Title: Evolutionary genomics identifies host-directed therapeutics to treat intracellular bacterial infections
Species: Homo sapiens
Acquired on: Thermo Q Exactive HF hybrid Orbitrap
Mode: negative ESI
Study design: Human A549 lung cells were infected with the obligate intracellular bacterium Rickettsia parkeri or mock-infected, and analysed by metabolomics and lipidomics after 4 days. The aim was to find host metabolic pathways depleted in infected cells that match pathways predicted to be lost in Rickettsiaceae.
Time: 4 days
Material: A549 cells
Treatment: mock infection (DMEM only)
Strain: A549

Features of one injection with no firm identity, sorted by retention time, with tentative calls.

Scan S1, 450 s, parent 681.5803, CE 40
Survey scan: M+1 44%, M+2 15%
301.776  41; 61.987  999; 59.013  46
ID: Reads as inorganic or metal-containing ion. A better scan would help confirm this. (p = 0.78)

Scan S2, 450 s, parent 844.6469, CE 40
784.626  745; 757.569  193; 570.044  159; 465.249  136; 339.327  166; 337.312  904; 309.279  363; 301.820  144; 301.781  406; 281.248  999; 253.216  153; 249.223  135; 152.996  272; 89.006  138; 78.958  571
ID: Ion formula probably C47H91NO9P-. (p = 0.66).
Annotated peaks: 152.996: C3H6O5P- | 249.223: C17H29O- | 281.248: C18H33O2- | 309.279: C20H37O2- | 337.312: C22H41O2- | 339.327: C22H43O2-

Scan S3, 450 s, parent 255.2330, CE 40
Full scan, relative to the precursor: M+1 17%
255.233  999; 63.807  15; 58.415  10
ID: Ion formula probably C16H31O2-. A better scan would help confirm this.

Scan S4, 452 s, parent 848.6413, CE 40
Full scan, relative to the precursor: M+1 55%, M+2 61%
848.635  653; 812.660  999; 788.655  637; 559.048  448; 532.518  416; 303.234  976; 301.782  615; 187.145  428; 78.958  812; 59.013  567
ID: Ion formula probably C47H91ClNO9-. This ion alone may not settle the call.

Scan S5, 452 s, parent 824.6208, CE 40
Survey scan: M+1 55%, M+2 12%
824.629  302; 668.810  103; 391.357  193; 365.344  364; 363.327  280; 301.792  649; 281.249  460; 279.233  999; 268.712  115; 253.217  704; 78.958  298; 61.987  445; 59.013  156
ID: Ion formula probably C47H87NO8P-. (p = 0.81).
Annotated peaks: 78.958: O3P- | 253.217: C16H29O2- | 279.233: C18H31O2- | 281.249: C18H33O2- | 363.327: C24H43O2- | 391.357: C26H47O2-

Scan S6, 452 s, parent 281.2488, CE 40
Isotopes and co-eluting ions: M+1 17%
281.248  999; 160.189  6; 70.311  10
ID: Ion formula probably C18H33O2-. A better scan would help confirm this.

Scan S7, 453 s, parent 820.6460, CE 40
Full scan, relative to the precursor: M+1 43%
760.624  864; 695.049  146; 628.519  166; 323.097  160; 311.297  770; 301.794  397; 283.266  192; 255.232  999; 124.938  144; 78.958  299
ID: Ion formula probably C45H91NO9P-. A better scan would help confirm this.

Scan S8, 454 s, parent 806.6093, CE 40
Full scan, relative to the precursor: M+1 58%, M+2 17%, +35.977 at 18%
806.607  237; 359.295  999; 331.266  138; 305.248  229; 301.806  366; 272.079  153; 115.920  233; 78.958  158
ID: C47H85NO7P-; most likely C47H86NO7P as [M-H]-. No structure assigned. Class: Glycerophospholipids. A better scan would help confirm this. (p = 0.78).
Annotated peaks: 78.958: O3P- | 305.248: C20H33O2- | 359.295: C24H39O2- | 806.607: C47H85NO7P- precursor

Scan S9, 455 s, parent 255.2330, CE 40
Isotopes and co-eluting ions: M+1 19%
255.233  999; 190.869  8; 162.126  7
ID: Ion formula probably C16H31O2-. A better scan would help confirm this.

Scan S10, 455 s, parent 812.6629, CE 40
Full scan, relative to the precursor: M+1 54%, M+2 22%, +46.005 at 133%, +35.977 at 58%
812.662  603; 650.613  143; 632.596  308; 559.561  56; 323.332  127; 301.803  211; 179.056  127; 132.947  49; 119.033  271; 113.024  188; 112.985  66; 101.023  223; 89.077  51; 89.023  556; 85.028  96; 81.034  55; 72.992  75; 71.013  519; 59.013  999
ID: The ion is C47H90NO9-.

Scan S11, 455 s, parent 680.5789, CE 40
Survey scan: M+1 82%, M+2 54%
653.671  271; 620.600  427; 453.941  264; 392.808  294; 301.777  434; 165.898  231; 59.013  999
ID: Reads as inorganic or metal-containing ion. (p = 0.65)

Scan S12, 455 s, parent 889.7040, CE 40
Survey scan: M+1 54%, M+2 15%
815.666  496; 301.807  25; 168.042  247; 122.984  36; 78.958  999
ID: The ion is C49H98N2O9P-.

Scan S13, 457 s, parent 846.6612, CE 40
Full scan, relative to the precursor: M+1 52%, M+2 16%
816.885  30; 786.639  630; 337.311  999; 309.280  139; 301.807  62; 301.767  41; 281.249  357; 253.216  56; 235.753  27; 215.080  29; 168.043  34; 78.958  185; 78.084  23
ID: A weak lead: PC O-38:1, C46H92NO7P, [M+HCOO]-. (p = 0.63).
Annotated peaks: 281.249: C18H33O2- | 309.280: C20H37O2- | 337.311: C22H41O2- | 786.639: C45H89NO7P- (loss of C2H4O2)

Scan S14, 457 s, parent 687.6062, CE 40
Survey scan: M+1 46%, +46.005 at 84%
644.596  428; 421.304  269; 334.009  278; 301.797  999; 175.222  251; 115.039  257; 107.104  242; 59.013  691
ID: Reads as inorganic or metal-containing ion. A better scan would help confirm this. (p = 0.78)

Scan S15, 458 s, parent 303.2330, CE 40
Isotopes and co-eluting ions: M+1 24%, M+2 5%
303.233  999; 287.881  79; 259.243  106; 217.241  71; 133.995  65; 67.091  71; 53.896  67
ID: The ion is C20H31O2-. A better scan would help confirm this.

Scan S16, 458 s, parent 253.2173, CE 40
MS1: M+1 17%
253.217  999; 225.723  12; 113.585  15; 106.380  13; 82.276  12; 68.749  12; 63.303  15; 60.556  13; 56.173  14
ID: Ion formula probably C16H29O2-. A better scan would help confirm this.
